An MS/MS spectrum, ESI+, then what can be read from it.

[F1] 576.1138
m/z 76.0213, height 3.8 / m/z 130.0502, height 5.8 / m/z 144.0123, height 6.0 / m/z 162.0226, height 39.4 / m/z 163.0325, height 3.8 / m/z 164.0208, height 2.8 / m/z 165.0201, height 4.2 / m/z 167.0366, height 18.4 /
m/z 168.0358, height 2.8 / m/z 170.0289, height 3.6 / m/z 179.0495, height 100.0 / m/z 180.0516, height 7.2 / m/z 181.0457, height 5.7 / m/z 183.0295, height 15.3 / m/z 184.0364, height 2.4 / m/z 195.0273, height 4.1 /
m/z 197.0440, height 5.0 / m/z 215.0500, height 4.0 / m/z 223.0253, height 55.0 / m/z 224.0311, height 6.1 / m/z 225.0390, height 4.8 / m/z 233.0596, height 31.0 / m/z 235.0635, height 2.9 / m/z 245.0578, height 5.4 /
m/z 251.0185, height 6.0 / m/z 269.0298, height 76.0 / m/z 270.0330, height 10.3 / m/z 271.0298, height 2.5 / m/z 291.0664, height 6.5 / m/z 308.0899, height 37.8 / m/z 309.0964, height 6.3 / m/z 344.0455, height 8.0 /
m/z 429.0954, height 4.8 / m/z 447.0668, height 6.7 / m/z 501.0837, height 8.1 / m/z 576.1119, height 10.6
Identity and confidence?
Formula candidates: C21H26N3O14S+ (100% of fragment height). Fragments with one fitting formula: 130.0502 C5H8NO3+. Elutes at 0.5 min.

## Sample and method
Source given for the study: food metagenome
MS platform: maXis
This injection: extract: ethanol; material: food and beverage; method: C18 RP-UHPLC, Bruker maXis Impact Q-TOF, positive mode LC-MS/MS
Project: Global Foodomics dataset 3500
Tags: food
